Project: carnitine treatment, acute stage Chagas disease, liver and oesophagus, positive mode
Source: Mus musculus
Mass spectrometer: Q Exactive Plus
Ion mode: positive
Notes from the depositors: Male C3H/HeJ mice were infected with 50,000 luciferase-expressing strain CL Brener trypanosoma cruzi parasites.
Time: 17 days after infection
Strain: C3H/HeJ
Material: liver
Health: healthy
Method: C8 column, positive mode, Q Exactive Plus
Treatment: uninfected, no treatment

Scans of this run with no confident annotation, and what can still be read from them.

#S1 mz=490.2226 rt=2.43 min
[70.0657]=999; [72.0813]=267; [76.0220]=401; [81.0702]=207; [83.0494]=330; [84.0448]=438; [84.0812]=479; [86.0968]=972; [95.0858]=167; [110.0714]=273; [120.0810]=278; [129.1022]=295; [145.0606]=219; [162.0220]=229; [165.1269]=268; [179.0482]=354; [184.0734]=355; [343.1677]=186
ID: Fragments with one fitting formula: 145.0606 C5H9N2O3+, 120.0810 C8H10N+, 110.0714 C5H8N3+, 95.0858 C7H11+, 86.0968 C5H12N+, 84.0812 C5H10N+, 84.0448 C4H6NO+, 83.0494 C5H7O+, 81.0702 C6H9+, 72.0813 C4H10N+, 70.0657 C4H8N+. Often a marker: 120.0810 (phenylalanine immonium), 110.0714 (histidine immonium), 84.0812 (lysine or pipecolate immonium); isomers are possible.

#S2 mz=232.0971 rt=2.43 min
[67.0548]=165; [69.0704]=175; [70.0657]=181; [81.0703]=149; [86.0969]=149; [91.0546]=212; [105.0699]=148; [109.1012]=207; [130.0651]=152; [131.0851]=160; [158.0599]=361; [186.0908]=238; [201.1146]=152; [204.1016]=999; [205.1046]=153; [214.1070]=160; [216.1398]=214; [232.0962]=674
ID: Tentative composition C13H14NO3+. The call may need more than this one scan.
Fragment ions: m/z 67.0548 C5H7+ (loss of C8H7NO3) | m/z 69.0704 C5H9+ (loss of C8H5NO3) | m/z 70.0657 C4H8N+ (loss of C9H6O3) | m/z 81.0703 C6H9+ (loss of C7H5NO3) | m/z 91.0546 C7H7+ (loss of C6H7NO3) | m/z 105.0699 C8H9+ (loss of C5H5NO3) | m/z 130.0651 C9H8N+ (loss of C4H6O3) | m/z 131.0851 C10H11+ (loss of C3H3NO3) | m/z 158.0599 C10H8NO+ (loss of C3H6O2) | m/z 186.0908 C12H12NO+ (loss of CH2O2) | m/z 204.1016 C12H14NO2+ (loss of CO) | m/z 232.0962 precursor

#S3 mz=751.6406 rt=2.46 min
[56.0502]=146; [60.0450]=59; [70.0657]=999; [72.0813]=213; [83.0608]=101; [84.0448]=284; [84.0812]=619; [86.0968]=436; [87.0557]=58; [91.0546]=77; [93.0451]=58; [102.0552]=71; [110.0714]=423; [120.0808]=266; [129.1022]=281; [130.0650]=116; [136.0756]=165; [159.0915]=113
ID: Fragments with one fitting formula: 159.0915 C10H11N2+, 130.0650 C9H8N+, 120.0808 C8H10N+, 110.0714 C5H8N3+, 102.0552 C4H8NO2+, 93.0451 C5H5N2+, 91.0546 C7H7+, 87.0557 C3H7N2O+, 86.0968 C5H12N+, 84.0812 C5H10N+, 84.0448 C4H6NO+, 83.0608 C4H7N2+, 72.0813 C4H10N+, 70.0657 C4H8N+, 60.0450 C2H6NO+, 56.0502 C3H6N+. Often a marker: 120.0808 (phenylalanine immonium), 110.0714 (histidine immonium), 86.0968 (leucine or isoleucine immonium); isomers are possible.

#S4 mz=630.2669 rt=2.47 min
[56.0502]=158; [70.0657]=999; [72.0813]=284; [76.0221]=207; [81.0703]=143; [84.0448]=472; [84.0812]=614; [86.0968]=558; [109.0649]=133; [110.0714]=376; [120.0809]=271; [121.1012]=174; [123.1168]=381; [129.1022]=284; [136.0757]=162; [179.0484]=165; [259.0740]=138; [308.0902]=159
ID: Fragments with one fitting formula: 123.1168 C9H15+, 121.1012 C9H13+, 120.0809 C8H10N+, 110.0714 C5H8N3+, 86.0968 C5H12N+, 84.0812 C5H10N+, 84.0448 C4H6NO+, 81.0703 C6H9+, 72.0813 C4H10N+, 70.0657 C4H8N+, 56.0502 C3H6N+. Often a marker: 120.0809 (phenylalanine immonium), 110.0714 (histidine immonium), 84.0812 (lysine or pipecolate immonium); isomers are possible.

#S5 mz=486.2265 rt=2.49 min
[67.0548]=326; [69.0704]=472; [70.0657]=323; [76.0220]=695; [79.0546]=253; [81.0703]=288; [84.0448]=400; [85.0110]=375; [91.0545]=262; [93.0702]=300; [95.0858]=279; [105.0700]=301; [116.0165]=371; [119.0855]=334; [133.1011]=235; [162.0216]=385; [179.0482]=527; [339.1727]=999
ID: Tentative composition C22H36N3O7S+. Another ion of the same compound would help confirm this.
Fragment ions: m/z 67.0548 C5H7+ | m/z 69.0704 C5H9+ | m/z 70.0657 C4H8N+ | m/z 76.0220 C2H6NS+ | m/z 79.0546 C6H7+ | m/z 81.0703 C6H9+ | m/z 84.0448 C4H6NO+ | m/z 85.0110 C4H5S+ | m/z 91.0545 C7H7+ | m/z 93.0702 C7H9+ | m/z 95.0858 C7H11+ | m/z 105.0700 C8H9+ | m/z 116.0165 C4H6NOS+ | m/z 119.0855 C9H11+ | m/z 133.1011 C10H13+ | m/z 179.0482 C5H11N2O3S+

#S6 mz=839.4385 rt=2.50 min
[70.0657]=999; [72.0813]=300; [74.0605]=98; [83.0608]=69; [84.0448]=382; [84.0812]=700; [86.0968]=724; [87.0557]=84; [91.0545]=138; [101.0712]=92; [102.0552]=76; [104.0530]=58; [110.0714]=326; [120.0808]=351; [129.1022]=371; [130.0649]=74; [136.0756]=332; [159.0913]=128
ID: Fragments with one fitting formula: 159.0913 C10H11N2+, 130.0649 C9H8N+, 120.0808 C8H10N+, 110.0714 C5H8N3+, 102.0552 C4H8NO2+, 101.0712 C4H9N2O+, 91.0545 C7H7+, 87.0557 C3H7N2O+, 86.0968 C5H12N+, 84.0812 C5H10N+, 84.0448 C4H6NO+, 83.0608 C4H7N2+, 74.0605 C3H8NO+, 72.0813 C4H10N+, 70.0657 C4H8N+. Often a marker: 120.0808 (phenylalanine immonium), 110.0714 (histidine immonium), 86.0968 (leucine or isoleucine immonium); isomers are possible.

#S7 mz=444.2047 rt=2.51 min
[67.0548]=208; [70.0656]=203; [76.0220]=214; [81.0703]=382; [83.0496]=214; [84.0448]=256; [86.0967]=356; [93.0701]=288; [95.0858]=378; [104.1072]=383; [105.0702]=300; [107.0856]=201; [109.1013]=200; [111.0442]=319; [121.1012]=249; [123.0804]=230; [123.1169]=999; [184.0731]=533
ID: Formula candidates: C21H34NO7S+ (100% of fragment height). Under C21H34NO7S+: main product ions: 123.1169 C9H15+, 123.0804 C8H11O+, 121.1012 C9H13+, 111.0442 C6H7O2+, 109.1013 C8H13+, 107.0856 C8H11+, 105.0702 C8H9+, 104.1072 C5H14NO+, 95.0858 C7H11+, 93.0701 C7H9+, 86.0967 C5H12N+, 84.0448 C4H6NO+, 83.0496 C5H7O+, 81.0703 C6H9+, 76.0220 C2H6NS+, 70.0656 C4H8N+, 67.0548 C5H7+.

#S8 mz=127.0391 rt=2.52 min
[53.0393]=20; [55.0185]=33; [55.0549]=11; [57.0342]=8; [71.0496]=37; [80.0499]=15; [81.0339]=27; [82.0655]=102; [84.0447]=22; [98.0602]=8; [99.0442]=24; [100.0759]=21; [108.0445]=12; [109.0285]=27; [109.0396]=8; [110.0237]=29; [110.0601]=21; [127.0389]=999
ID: Tentative composition C6H7O3+.

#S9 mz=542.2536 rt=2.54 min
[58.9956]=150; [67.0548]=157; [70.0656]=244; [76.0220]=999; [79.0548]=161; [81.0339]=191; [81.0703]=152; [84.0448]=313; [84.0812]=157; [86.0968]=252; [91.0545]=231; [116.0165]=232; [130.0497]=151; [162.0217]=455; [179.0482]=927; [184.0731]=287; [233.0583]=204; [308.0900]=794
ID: Ion C25H40N3O8S+, likely [M+H]+ of C25H39N3O8S; structure open. Class: Carboxylic acids and derivatives.
Fragment ions: m/z 58.9956 C2H3S+ | m/z 67.0548 C5H7+ | m/z 70.0656 C4H8N+ | m/z 76.0220 C2H6NS+ | m/z 79.0548 C6H7+ | m/z 81.0339 C5H5O+ | m/z 81.0703 C6H9+ | m/z 84.0448 C4H6NO+ | m/z 84.0812 C5H10N+ | m/z 86.0968 C5H12N+ | m/z 91.0545 C7H7+ | m/z 116.0165 C4H6NOS+ | m/z 130.0497 C5H8NO3+ | m/z 162.0217 C5H8NO3S+ | m/z 184.0731 C9H12O4+•

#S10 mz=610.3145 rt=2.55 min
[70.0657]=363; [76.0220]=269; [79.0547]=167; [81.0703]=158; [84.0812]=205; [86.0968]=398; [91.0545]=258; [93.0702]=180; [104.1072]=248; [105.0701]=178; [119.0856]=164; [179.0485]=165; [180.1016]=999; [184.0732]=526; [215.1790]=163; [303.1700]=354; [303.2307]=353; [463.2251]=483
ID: Fragments with one fitting formula: 119.0856 C9H11+, 105.0701 C8H9+, 104.1072 C5H14NO+, 93.0702 C7H9+, 91.0545 C7H7+, 86.0968 C5H12N+, 84.0812 C5H10N+, 81.0703 C6H9+, 79.0547 C6H7+, 70.0657 C4H8N+. Often a marker: 104.1072 (choline), 91.0545 (benzyl or tropylium), 84.0812 (lysine or pipecolate immonium); isomers are possible.

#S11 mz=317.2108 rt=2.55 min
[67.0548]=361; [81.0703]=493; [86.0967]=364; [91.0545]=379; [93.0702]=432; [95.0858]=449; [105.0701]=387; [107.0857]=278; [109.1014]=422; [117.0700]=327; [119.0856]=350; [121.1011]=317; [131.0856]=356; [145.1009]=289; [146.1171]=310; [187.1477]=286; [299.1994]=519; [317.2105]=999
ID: Fragments with one fitting formula: 145.1009 C11H13+, 131.0856 C10H11+, 121.1011 C9H13+, 119.0856 C9H11+, 117.0700 C9H9+, 109.1014 C8H13+, 107.0857 C8H11+, 105.0701 C8H9+, 95.0858 C7H11+, 93.0702 C7H9+, 91.0545 C7H7+, 86.0967 C5H12N+, 81.0703 C6H9+, 67.0548 C5H7+. Often a marker: 91.0545 (benzyl or tropylium), 86.0967 (leucine or isoleucine immonium); isomers are possible.

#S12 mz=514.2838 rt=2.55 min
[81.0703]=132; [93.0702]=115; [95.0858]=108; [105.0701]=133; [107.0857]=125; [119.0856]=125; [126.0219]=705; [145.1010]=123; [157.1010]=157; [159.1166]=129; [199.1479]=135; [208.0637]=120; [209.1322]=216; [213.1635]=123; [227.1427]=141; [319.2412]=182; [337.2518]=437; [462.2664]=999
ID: Tentative composition C26H44NO7S+. Class: Steroids and steroid derivatives.
Fragment ions: m/z 81.0703 C6H9+ | m/z 93.0702 C7H9+ | m/z 95.0858 C7H11+ | m/z 105.0701 C8H9+ | m/z 107.0857 C8H11+ | m/z 119.0856 C9H11+ | m/z 126.0219 C2H8NO3S+ | m/z 145.1010 C11H13+ | m/z 157.1010 C12H13+ | m/z 159.1166 C12H15+ | m/z 199.1479 C15H19+ | m/z 208.0637 C7H14NO4S+ | m/z 209.1322 C16H17+ | m/z 213.1635 C16H21+ | m/z 227.1427 C16H19O+ | m/z 319.2412 C24H31+ (loss of C2H13NO7S) | m/z 337.2518 C24H33O+ (loss of C2H11NO6S)

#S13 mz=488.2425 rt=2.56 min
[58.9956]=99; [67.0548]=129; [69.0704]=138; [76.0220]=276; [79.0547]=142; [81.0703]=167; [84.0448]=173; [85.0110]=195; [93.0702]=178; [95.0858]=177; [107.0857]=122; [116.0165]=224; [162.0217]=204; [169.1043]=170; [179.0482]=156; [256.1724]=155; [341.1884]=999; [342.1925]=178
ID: Fragments with one fitting formula: 107.0857 C8H11+, 95.0858 C7H11+, 93.0702 C7H9+, 84.0448 C4H6NO+, 81.0703 C6H9+, 79.0547 C6H7+, 69.0704 C5H9+, 67.0548 C5H7+. Often a marker: 84.0448 (glutamate or glutamine fragment); isomers are possible.

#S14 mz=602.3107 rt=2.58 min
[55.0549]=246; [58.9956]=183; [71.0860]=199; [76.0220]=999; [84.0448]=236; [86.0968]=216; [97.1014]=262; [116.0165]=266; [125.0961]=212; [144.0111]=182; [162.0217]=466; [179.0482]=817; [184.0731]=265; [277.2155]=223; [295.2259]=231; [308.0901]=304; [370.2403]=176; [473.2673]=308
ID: Ion C28H48N3O9S+, likely [M+H]+ of C28H47N3O9S; structure open. Class: Carboxylic acids and derivatives.
Fragment ions: m/z 55.0549 C4H7+ | m/z 58.9956 C2H3S+ | m/z 71.0860 C5H11+ | m/z 76.0220 C2H6NS+ | m/z 84.0448 C4H6NO+ | m/z 86.0968 C5H12N+ | m/z 97.1014 C7H13+ | m/z 116.0165 C4H6NOS+ | m/z 125.0961 C8H13O+ | m/z 144.0111 C5H6NO2S+ | m/z 162.0217 C5H8NO3S+ | m/z 179.0482 C5H11N2O3S+ | m/z 184.0731 C9H12O4+• | m/z 473.2673 C23H41N2O6S+ (loss of C5H7NO3)

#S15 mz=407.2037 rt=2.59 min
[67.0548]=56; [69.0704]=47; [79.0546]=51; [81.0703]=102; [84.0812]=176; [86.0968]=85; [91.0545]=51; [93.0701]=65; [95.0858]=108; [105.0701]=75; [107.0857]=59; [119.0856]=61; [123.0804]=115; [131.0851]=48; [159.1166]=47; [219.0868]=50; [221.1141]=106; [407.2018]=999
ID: Fragments with one fitting formula: 159.1166 C12H15+, 131.0851 C10H11+, 119.0856 C9H11+, 107.0857 C8H11+, 105.0701 C8H9+, 95.0858 C7H11+, 93.0701 C7H9+, 91.0545 C7H7+, 86.0968 C5H12N+, 84.0812 C5H10N+, 81.0703 C6H9+, 79.0546 C6H7+, 69.0704 C5H9+, 67.0548 C5H7+. Often a marker: 91.0545 (benzyl or tropylium), 86.0968 (leucine or isoleucine immonium), 84.0812 (lysine or pipecolate immonium); isomers are possible.
